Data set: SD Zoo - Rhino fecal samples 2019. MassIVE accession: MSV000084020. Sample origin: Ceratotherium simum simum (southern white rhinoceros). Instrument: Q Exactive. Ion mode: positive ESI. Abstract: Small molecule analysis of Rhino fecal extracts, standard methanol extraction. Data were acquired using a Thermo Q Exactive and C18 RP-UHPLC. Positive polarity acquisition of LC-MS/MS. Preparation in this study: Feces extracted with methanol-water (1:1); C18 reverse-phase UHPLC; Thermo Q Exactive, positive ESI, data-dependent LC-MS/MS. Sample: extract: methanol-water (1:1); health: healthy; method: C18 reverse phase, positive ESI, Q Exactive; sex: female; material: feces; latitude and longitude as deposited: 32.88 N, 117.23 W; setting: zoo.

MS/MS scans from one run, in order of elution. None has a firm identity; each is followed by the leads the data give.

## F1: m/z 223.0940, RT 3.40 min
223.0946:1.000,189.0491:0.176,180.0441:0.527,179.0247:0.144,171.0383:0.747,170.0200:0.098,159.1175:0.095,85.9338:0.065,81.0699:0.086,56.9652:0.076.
Ion formula C10H16NaO4+; adduct and structure open. Another ion of the same compound would help confirm this. Much of the strong signal is not assigned to this ion.

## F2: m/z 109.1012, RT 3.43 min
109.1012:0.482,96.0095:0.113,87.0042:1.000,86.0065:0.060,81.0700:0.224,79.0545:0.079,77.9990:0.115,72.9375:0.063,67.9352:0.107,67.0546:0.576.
Ion formula C8H13+; adduct and structure open. This scan alone may not settle the call.

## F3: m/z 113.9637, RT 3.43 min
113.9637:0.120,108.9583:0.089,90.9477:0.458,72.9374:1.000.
Probably not a sample metabolite as such: iron adduct ion, FeC2H4NO+. (p = 0.97)

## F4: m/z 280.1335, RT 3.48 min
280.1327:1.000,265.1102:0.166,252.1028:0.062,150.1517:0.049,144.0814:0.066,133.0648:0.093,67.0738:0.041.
Ion formula probably C18H18NO2+. (p = 0.53).
Peak assignments: 280.1327: C18H18NO2+ (precursor); 265.1102: C17H15NO2+•; 252.1028: C16H14NO2+ (C2H4 lost); 144.0814: C10H10N+; 133.0648: C9H9O+

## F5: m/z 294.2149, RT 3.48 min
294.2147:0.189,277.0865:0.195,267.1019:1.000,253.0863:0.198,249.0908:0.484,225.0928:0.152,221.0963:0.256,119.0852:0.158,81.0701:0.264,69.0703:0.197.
Ion formula probably C18H29O3+. What was isolated is the M+1 isotope of that ion.

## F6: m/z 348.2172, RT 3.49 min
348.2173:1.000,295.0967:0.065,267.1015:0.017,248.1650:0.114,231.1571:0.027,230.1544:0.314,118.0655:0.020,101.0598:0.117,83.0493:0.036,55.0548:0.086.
Ion formula probably C20H30NO4+. (p = 0.89).
Candidates for C20H30NO4 [M]+, with the chance of each: 0.13 O=C(O)CCCCCCCC=Cc1cccc[n+]1CCCCC(=O)O (in silico); 0.04 O=C(O)CCCCCCCC=Cc1ccc[n+](CCCCC(=O)O)c1 (in silico); 0.83 none of these
Peak assignments: 348.2173: C20H30NO4+ (precursor); 248.1650: C15H22NO2+; 230.1544: C15H20NO+; 118.0655: C8H8N+; 101.0598: C5H9O2+; 83.0493: C5H7O+; 55.0548: C4H7+

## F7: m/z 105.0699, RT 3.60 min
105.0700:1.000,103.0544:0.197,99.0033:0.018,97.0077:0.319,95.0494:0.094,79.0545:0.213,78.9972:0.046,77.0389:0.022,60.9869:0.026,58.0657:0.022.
Ion formula C8H9+; adduct and structure open.

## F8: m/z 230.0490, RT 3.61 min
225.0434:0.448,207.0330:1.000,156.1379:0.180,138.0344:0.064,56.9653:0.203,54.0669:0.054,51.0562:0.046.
Likely siloxane background ion. (p = 0.95)

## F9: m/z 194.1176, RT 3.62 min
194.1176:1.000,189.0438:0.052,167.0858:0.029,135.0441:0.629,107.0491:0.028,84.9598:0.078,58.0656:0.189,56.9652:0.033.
[M]+ of C11H16NO2; best candidate, uncertain: (4-carboxyphenyl)methyl-trimethylazanium, C[N+](C)(C)Cc1ccc(C(=O)O)cc1. (p = 0.56).
Candidates for C11H16NO2 [M]+, with the chance of each: 0.56 (4-carboxyphenyl)methyl-trimethylazanium, C[N+](C)(C)Cc1ccc(C(=O)O)cc1; 0.06 (3-carboxyphenyl)methyl-trimethylazanium, C[N+](C)(C)Cc1cccc(C(=O)O)c1; 0.38 none of these
Peak assignments: 194.1176: C11H16NO2+ (precursor); 135.0441: C8H7O2+ (C3H9N lost); 107.0491: C7H7O+ (C4H9NO lost); 58.0656: C3H8N+

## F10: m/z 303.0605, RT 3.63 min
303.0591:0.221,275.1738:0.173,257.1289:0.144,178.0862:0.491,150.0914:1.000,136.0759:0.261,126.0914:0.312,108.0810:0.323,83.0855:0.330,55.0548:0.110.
Small ions: 136.0759 C8H10NO+, 108.0810 C7H10N+, 83.0855 C6H11+. Often a marker: 136.0759 (tyrosine immonium); isomers are possible.

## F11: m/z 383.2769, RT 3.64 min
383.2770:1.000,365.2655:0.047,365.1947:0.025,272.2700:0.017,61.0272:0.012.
Ion formula probably C20H40NaO5+. This scan alone may not settle the call.

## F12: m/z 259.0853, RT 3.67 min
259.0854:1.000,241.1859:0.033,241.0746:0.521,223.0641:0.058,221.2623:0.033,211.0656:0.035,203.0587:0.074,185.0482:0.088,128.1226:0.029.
Likely metal adduct ion. (p = 0.90)

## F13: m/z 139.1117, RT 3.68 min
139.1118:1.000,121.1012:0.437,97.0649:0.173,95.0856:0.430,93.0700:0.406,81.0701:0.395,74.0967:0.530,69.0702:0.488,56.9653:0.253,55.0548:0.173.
Ion formula C9H15O+; adduct and structure open. (p = 1.00).
Candidates, with the chance of each: 0.10 Trans,cis-2,6-Nonadienal, CCC=CCCC=CC=O as [M+H]+; 0.05 4-Hydroxynonenal, CCCCCC(O)C=CC=O as [M+H-H2O]+; 0.03 2-prop-2-enylcyclohexan-1-one, C=CCC1CCCCC1=O as [M+H]+; 0.82 none of these
Peak assignments: 139.1118: C9H15O+ (precursor); 121.1012: C9H13+ (H2O lost); 97.0649: C6H9O+ (C3H6 lost); 95.0856: C7H11+ (C2H4O lost); 93.0700: C7H9+ (C2H6O lost); 81.0701: C6H9+ (C3H6O lost); 69.0702: C5H9+ (C4H6O lost); 55.0548: C4H7+ (C5H8O lost)

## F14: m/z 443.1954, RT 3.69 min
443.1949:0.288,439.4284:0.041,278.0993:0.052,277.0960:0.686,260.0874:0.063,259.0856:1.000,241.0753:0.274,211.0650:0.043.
Formula candidates: C19H31N4O6S+, score 0.11.

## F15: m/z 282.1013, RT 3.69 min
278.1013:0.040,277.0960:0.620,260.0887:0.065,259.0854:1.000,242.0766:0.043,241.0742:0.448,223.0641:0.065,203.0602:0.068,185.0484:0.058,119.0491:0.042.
Likely metal adduct ion. (p = 0.75)

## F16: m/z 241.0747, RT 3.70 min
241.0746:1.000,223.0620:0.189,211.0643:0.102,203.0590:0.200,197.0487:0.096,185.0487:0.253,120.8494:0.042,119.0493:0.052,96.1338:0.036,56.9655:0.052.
Losses from the precursor: CH2O to 211.0643.

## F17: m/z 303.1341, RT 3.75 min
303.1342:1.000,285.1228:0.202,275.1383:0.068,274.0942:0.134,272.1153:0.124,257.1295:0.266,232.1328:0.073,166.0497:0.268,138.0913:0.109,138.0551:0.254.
Ion C16H19N2O4+, likely [M+H]+ of C16H18N2O4; structure open. (p = 0.86).
Peak assignments: 303.1342: C16H19N2O4+ (precursor); 285.1228: C16H17N2O3+ (H2O lost); 275.1383: C15H19N2O3+ (CO lost); 274.0942: C14H14N2O4+•; 272.1153: C15H16N2O3+•; 257.1295: C15H17N2O2+ (CH2O2 lost); 232.1328: C14H18NO2+ (C2HNO2 lost); 166.0497: C8H8NO3+; 138.0913: C8H12NO+; 138.0551: C7H8NO2+

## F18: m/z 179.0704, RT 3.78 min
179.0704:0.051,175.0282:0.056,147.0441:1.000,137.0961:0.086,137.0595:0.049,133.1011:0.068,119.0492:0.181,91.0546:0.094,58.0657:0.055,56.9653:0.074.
[M+H]+ of C10H10O3; best candidate, uncertain: Methyl 4-hydroxycinnamate, COC(=O)C=Cc1ccc(O)cc1. Likely class: Cinnamic acids and derivatives. (p = 0.65).
Candidates for C10H10O3 [M+H]+, with the chance of each: 0.65 Methyl 4-hydroxycinnamate, COC(=O)C=Cc1ccc(O)cc1; 0.04 methyl (2E)-3-(3-hydroxyphenyl)acrylate, COC(=O)C=Cc1cccc(O)c1; 0.31 none of these
Peak assignments: 179.0704: C10H11O3+ (precursor); 147.0441: C9H7O2+ (CH4O lost); 137.0595: C8H9O2+ (C2H2O lost); 119.0492: C8H7O+ (C2H4O2 lost); 91.0546: C7H7+ (C3H4O3 lost)

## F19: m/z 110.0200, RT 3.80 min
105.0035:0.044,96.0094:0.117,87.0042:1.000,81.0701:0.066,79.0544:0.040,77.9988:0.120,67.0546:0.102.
Probably not a sample metabolite as such: magnesium adduct ion, MgC2H4N3O+. This scan alone may not settle the call. (p = 0.90)

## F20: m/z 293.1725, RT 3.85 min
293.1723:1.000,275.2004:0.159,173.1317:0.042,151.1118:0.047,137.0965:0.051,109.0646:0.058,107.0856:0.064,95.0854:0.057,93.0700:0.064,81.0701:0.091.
Ion C15H26NaO4+, likely [M+Na]+ of C15H26O4; structure open. (p = 0.71).
Peak assignments: 293.1723: C15H26NaO4+ (precursor); 173.1317: C13H17+; 151.1118: C10H15O+; 137.0965: C9H13O+; 109.0646: C7H9O+; 107.0856: C8H11+; 95.0854: C7H11+; 93.0700: C7H9+; 81.0701: C6H9+

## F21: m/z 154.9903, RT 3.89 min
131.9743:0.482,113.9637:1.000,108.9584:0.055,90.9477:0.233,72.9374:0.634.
Likely inorganic or metal-containing ion. (p = 0.80)

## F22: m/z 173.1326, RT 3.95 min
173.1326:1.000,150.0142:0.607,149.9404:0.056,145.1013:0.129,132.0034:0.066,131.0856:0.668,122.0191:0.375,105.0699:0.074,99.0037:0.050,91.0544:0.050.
Ion formula C13H17+; adduct and structure open.

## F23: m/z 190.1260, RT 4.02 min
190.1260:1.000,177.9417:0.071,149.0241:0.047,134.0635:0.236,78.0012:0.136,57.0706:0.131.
Ion C9H20NOS+, likely [M+H]+ of C9H19NOS; structure open. (p = 0.90).
Peak assignments: 190.1260: C9H20NOS+ (precursor); 134.0635: C5H12NOS+ (C4H8 lost); 78.0012: CH4NOS+; 57.0706: C4H9+

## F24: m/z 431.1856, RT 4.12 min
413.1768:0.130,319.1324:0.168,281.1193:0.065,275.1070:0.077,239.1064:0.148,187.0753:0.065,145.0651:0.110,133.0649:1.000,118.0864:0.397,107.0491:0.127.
Ion formula C27H27O5+; adduct and structure open. This scan alone may not settle the call. (p = 0.92).
Peak assignments: 319.1324: C21H19O3+; 275.1070: C19H15O2+; 239.1064: C16H15O2+; 187.0753: C12H11O2+; 145.0651: C10H9O+; 133.0649: C9H9O+; 107.0491: C7H7O+

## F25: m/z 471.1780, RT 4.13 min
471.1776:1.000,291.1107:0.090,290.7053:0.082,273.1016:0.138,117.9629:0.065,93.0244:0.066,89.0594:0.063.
Ion formula C27H28NaO6+; adduct and structure open. Another ion of the same compound would help confirm this.

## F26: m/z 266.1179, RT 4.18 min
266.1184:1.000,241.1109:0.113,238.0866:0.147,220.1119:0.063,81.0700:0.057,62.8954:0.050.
Ion C17H16NO2+, likely [M+H]+ of C17H15NO2; structure open. This scan alone may not settle the call. (p = 0.80).
Peak assignments: 266.1184: C17H16NO2+ (precursor); 238.0866: C15H12NO2+ (C2H4 lost); 220.1119: C16H14N+ (CH2O2 lost); 81.0700: C6H9+

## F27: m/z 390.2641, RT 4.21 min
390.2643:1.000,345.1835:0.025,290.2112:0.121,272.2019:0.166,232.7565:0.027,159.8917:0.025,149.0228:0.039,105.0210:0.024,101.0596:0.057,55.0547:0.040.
Ion formula C23H36NO4+; adduct and structure open. This scan alone may not settle the call. (p = 0.95).
Peak assignments: 390.2643: C23H36NO4+ (precursor); 290.2112: C18H28NO2+; 272.2019: C18H26NO+; 149.0228: C8H5O3+; 101.0596: C5H9O2+; 55.0547: C4H7+

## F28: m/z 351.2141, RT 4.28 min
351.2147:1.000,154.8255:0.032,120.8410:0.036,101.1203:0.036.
Ion formula probably C18H32NaO5+. This scan alone may not settle the call.

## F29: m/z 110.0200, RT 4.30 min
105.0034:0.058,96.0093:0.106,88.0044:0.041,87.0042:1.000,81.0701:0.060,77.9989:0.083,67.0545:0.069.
Unknown.

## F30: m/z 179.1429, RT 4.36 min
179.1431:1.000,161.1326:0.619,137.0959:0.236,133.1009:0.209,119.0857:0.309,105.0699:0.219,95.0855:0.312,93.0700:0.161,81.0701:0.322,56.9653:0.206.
Ion C12H19O+, likely [M+H]+ of C12H18O; structure open. (p = 0.71).
Peak assignments: 179.1431: C12H19O+ (precursor); 161.1326: C12H17+ (H2O lost); 137.0959: C9H13O+ (C3H6 lost); 133.1009: C10H13+ (C2H6O lost); 119.0857: C9H11+ (C3H8O lost); 105.0699: C8H9+ (C4H10O lost); 95.0855: C7H11+ (C5H8O lost); 93.0700: C7H9+ (C5H10O lost); 81.0701: C6H9+ (C6H10O lost)
